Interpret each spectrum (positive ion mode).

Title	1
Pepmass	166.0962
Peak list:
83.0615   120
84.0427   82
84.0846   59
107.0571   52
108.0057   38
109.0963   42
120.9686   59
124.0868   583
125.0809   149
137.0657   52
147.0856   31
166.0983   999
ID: Best ion formula, uncertain: C8H12N3O+. A better scan would help confirm this. (p = 0.64). Eluted at 601 s.
Peaks: 83.0615: C4H7N2+ loss of C4H5NO; 124.0868: C6H10N3+ loss of C2H2O; 166.0983: C8H12N3O+ precursor

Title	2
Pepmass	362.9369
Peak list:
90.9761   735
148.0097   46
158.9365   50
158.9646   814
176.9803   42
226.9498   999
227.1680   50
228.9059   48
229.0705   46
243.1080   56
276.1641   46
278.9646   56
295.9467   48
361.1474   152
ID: Likely inorganic or metal-containing ion. (p = 0.80). Eluted at 588 s.

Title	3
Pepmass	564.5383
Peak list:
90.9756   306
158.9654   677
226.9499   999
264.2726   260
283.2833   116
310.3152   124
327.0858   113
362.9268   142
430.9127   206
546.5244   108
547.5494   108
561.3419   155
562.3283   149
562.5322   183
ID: Composition C36H70NO3+; not identified further. A better scan would help confirm this. Much of the strong signal is not assigned to this ion. Eluted at 588 s.

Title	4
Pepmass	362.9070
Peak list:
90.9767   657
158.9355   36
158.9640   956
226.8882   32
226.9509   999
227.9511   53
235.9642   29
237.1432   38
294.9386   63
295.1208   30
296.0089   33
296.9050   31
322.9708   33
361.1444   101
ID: Likely inorganic or metal-containing ion. (p = 0.80). Eluted at 600 s.

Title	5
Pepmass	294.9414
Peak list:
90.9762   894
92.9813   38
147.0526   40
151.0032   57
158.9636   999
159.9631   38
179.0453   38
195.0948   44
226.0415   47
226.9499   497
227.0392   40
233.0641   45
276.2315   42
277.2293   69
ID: Probably not a sample metabolite as such: salt cluster ion, C4O4F6Na3+. (p = 0.97). Eluted at 593 s.

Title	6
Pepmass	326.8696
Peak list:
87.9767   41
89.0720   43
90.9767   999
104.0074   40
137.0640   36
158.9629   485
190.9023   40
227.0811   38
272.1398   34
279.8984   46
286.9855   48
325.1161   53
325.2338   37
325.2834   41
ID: Likely inorganic or metal-containing ion. A better scan would help confirm this. (p = 0.71). Eluted at 592 s.

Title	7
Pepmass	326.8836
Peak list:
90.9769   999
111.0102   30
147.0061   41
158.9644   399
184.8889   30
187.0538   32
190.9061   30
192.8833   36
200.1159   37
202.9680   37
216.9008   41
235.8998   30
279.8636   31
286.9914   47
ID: Likely inorganic or metal-containing ion. (p = 0.80). Eluted at 591 s.

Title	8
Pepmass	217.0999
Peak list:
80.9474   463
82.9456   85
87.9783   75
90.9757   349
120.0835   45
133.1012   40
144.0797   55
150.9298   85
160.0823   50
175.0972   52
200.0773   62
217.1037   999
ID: Likely inorganic or metal-containing ion. A better scan would help confirm this. (p = 0.61). Eluted at 596 s.

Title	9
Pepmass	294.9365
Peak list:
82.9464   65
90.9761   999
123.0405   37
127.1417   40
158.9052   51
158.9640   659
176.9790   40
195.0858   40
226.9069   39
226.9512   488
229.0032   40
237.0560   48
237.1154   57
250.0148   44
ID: Likely inorganic or metal-containing ion. (p = 0.80). Eluted at 607 s.

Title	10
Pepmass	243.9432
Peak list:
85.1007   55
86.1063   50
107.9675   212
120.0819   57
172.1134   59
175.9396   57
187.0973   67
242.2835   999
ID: No annotation. Eluted at 605 s.

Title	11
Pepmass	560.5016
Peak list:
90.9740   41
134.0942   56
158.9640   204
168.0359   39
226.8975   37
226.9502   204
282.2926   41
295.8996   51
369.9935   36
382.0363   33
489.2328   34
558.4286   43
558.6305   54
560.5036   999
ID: Best ion formula, uncertain: C36H66NO3+. A better scan would help confirm this. Eluted at 585 s.

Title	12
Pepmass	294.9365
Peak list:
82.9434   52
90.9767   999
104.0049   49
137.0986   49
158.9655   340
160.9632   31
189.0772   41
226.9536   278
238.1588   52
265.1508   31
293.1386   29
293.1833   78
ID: Likely inorganic or metal-containing ion. (p = 0.80). Eluted at 582 s.

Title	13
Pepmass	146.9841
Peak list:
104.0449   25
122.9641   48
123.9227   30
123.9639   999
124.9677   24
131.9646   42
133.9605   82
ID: Likely inorganic or metal-containing ion. (p = 0.80). Eluted at 607 s.

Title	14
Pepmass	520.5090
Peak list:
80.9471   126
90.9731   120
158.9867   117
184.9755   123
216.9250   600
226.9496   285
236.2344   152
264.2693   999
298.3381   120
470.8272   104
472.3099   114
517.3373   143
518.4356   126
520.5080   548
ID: Best ion formula, uncertain: C34H66NO2+. Much of the strong signal is not assigned to this ion. Eluted at 586 s.

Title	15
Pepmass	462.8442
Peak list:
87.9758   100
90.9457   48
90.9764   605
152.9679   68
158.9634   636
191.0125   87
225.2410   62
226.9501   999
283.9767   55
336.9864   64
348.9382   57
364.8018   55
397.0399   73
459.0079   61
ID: Likely inorganic or metal-containing ion. A better scan would help confirm this. (p = 0.62). Eluted at 608 s.

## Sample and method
Species: Homo sapiens
Instrument: impact
Run details: extract: ethanol-water (9:1); material: feces; time: day 2; method: C18 reverse phase, ESI positive, Maxis Impact HD; clinical group: healthy
Project: Malawi Legume Study
